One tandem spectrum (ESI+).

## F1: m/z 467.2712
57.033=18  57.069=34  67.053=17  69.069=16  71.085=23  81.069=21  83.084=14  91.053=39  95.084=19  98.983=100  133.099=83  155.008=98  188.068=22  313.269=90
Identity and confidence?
Low-mass fragments fit 69.069 C5H9+, 67.053 C5H7+, 57.069 C4H9+, 57.033 C3H5O+. Eluted at 8.2 min.

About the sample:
Organism: Mus musculus
Instrument: Q Exactive
Study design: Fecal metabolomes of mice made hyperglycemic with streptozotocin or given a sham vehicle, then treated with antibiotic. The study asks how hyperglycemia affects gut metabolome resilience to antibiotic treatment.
Sample metadata: material: feces; strain: C57BL/6J; method: Q Exactive
Study: Hyperglycemic Gut Antibiotic Resilience
